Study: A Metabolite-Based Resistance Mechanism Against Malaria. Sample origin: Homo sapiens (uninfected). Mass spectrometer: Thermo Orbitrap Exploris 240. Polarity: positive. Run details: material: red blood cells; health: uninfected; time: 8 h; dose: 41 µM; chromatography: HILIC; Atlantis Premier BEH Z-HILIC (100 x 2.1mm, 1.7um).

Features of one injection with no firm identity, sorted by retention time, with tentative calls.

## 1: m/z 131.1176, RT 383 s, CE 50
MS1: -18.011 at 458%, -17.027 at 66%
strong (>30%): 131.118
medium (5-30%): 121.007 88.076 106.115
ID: Tentative composition C6H15N2O+.

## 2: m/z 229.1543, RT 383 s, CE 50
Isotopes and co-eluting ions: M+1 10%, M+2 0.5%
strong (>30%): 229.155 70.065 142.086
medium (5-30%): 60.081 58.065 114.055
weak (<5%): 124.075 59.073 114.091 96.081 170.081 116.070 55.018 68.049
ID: Tentatively Tmap, CC(C(=O)N1CCCC1C(=O)[O-])[N+](C)(C)C (C11H21N2O3, [M]+).
Chance of each structure for C11H20N2O3 [M]+: 0.70 Tmap, CC(C(=O)N1CCCC1C(=O)[O-])[N+](C)(C)C | 0.30 none of these
Annotated peaks: 229.155: precursor | 142.086: C7H12NO2+ (C4H9NO lost) | 124.075: C7H10NO+ | 114.091: C6H12NO+ | 114.055: C5H8NO2+ | 96.081: C6H10N+ | 70.065: C4H8N+ | 60.081: C3H10N+ | 58.065: C3H8N+

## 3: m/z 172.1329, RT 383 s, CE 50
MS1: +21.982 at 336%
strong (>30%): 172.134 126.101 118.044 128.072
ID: Tentative composition C9H18NO2+. Much of the strong signal is not assigned to this ion.

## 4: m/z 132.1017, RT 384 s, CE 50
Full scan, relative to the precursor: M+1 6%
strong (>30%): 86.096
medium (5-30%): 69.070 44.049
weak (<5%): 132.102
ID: Likely Leucine, CC(C)CC(N)C(=O)O or a close isomer (C6H13NO2, [M+H]+).
Chance of each structure for C6H13NO2 [M+H]+: 0.82 Leucine, CC(C)CC(N)C(=O)O | 0.18 none of these
Annotated peaks: 132.102: precursor | 86.096: C5H12N+ (CH2O2 lost) | 69.070: C5H9+ (CH5NO2 lost) | 44.049: C2H6N+ (C4H8O2 lost)

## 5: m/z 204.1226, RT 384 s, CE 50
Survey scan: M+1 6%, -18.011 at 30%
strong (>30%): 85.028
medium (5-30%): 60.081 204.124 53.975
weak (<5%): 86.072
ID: Tentatively Acetylcarnitine, CC(=O)OC(CC(=O)O)C[N+](C)(C)C (C9H18NO4, [M]+).
Chance of each structure for C9H18NO4 [M]+: 0.60 Acetylcarnitine, CC(=O)OC(CC(=O)O)C[N+](C)(C)C | 0.40 none of these
Annotated peaks: 204.124: precursor | 85.028: C4H5O2+ | 60.081: C3H10N+

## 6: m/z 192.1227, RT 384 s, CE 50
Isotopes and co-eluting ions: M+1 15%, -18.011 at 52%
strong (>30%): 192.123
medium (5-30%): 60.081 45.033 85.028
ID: Ion C8H18NO4+, likely [M+H]+ of C8H17NO4; structure open.
Chance of each structure for C8H17NO4 [M+H]+: 0.10 3,4-dihydroxy-3-methyl-4-(trimethylazaniumyl)butanoate, CC(O)(CC(=O)[O-])C(O)[N+](C)(C)C | 0.90 none of these
Annotated peaks: 192.123: precursor | 85.028: C4H5O2+ | 60.081: C3H10N+ | 45.033: C2H5O+

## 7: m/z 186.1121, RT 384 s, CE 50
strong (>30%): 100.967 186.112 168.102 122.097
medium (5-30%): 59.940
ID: Tentative composition C9H16NO3+. The spectrum may be mixed.

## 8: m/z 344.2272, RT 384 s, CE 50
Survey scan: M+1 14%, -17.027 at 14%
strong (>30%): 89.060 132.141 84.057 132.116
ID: Tentatively heptaethylene glycol, OCCOCCOCCOCCOCCOCCOCCO (C14H30O8, [M+NH4]+).
Chance of each structure for C14H30O8 [M+NH4]+: 0.63 heptaethylene glycol, OCCOCCOCCOCCOCCOCCOCCO | 0.37 none of these
Annotated peaks: 89.060: C4H9O2+

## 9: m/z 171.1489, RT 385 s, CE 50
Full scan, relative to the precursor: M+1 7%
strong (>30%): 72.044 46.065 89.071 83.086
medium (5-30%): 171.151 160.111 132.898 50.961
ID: Likely 3-Cyclohexyl-1,1-dimethylurea, CN(C)C(=O)NC1CCCCC1 (C9H18N2O, [M+H]+).
Chance of each structure for C9H18N2O [M+H]+: 0.89 3-Cyclohexyl-1,1-dimethylurea, CN(C)C(=O)NC1CCCCC1 | 0.11 none of these
Annotated peaks: 171.151: precursor | 89.071: C3H9N2O+ (C6H10 lost) | 83.086: C6H11+ (*C1CCCCC1) | 72.044: C3H6NO+ (C6H13N lost) | 46.065: C2H8N+

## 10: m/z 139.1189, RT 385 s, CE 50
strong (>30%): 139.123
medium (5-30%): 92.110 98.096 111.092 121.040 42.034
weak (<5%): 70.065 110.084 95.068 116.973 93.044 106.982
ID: Unknown. The spectrum may be mixed.

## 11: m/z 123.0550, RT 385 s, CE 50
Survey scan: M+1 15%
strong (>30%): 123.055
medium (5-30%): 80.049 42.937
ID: Ion C6H7N2O+, likely [M+H]+ of C6H6N2O; structure open. This scan alone may not settle the call.
Chance of each structure for C6H6N2O [M+H]+: 0.37 Nicotinamide, NC(=O)c1cccnc1 | 0.08 Isonicotinamide, NC(=O)c1ccncc1 | 0.07 4H-pyrrolo[1,2-e][1,2,5]oxadiazine, C1=NOc2cccn2C1 | 0.48 none of these
Annotated peaks: 123.055: precursor | 80.049: C5H6N+ (HNCO lost)

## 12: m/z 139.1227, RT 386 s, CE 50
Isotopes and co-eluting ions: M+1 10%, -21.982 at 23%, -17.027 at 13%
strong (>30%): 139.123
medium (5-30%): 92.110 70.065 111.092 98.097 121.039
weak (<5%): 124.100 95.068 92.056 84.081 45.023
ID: Composition C8H15N2+; not identified further.

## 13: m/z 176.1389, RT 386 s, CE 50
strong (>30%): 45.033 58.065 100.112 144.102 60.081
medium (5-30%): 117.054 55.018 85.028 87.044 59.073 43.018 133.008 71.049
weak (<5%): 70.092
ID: Formula candidates: C7H18N3O2+ (score 0.74, explains 87%). The first would be C7H17N3O2 as [M+H]+. If C7H18N3O2+: fragment formulas: 100.112 C6H14N+, 87.044 C4H7O2+, 85.028 C4H5O2+, 71.049 C4H7O+, 60.081 C3H10N+, 58.065 C3H8N+, 55.018 C3H3O+, 45.033 C2H5O+, 43.018 C2H3O+. The spectrum may be mixed.

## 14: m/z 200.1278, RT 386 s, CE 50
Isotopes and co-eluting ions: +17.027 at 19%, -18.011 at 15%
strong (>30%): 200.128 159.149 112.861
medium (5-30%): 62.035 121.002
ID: Tentative composition C10H18NO3+.

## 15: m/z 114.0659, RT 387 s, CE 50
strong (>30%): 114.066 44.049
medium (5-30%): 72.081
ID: Ion C4H8N3O+, likely [M+H]+ of C4H7N3O; structure open. This scan alone may not settle the call.
Chance of each structure for C4H7N3O [M+H]+: 0.33 Creatinine, CN1CC(=O)NC1=N | 0.67 none of these
Annotated peaks: 114.066: precursor | 44.049: C2H6N+ (C2H2N2O lost)

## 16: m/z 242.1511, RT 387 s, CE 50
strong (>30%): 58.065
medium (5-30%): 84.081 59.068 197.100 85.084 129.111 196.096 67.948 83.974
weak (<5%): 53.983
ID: By mass alone: 84.081 C5H10N+, 58.065 C3H8N+. Often a marker: 84.081 (lysine or pipecolate immonium); isomers are possible. The spectrum may be mixed.

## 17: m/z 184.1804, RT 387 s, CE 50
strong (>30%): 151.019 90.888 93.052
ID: Composition C10H22N3+; not identified further. This scan alone may not settle the call. The spectrum may be mixed.

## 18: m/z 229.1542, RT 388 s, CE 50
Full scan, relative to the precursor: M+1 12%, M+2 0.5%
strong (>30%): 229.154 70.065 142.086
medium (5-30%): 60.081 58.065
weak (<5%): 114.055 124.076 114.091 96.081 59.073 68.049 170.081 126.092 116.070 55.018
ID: Tentatively Tmap, CC(C(=O)N1CCCC1C(=O)[O-])[N+](C)(C)C (C11H21N2O3, [M]+). Class: Carboxylic acids and derivatives.
Chance of each structure for C11H20N2O3 [M]+: 0.70 Tmap, CC(C(=O)N1CCCC1C(=O)[O-])[N+](C)(C)C | 0.30 none of these
Annotated peaks: 229.154: precursor | 142.086: C7H12NO2+ (C4H9NO lost) | 124.076: C7H10NO+ | 114.091: C6H12NO+ | 114.055: C5H8NO2+ | 96.081: C6H10N+ | 70.065: C4H8N+ | 68.049: C4H6N+ | 60.081: C3H10N+ | 58.065: C3H8N+

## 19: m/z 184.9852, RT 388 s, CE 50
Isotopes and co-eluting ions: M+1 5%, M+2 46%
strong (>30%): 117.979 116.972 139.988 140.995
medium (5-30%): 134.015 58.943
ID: Reads as inorganic or metal-containing ion.

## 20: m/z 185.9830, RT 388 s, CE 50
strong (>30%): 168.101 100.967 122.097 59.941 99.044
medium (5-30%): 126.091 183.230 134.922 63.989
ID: Reads as inorganic or metal-containing ion. This scan alone may not settle the call. The spectrum may be mixed.

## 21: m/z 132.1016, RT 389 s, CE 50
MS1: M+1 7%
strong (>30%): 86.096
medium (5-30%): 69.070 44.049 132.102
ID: Likely Leucine, CC(C)CC(N)C(=O)O or a close isomer (C6H13NO2, [M+H]+).
Chance of each structure for C6H13NO2 [M+H]+: 0.82 Leucine, CC(C)CC(N)C(=O)O | 0.18 none of these
Annotated peaks: 132.102: precursor | 86.096: C5H12N+ (CH2O2 lost) | 69.070: C5H9+ (CH5NO2 lost) | 44.049: C2H6N+ (C4H8O2 lost)

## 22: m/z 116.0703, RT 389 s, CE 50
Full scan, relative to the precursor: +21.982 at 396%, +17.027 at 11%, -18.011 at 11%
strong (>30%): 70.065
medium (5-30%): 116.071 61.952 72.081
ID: Ion C5H10NO2+, likely [M+H]+ of C5H9NO2; structure open.
Chance of each structure for C5H9NO2 [M+H]+: 0.37 Proline, O=C(O)C1CCCN1 | 0.04 Allylglycine, C=CCC(N)C(=O)O | 0.59 none of these
Annotated peaks: 116.071: precursor | 72.081: C4H10N+ (CO2 lost) | 70.065: C4H8N+ (CH2O2 lost)
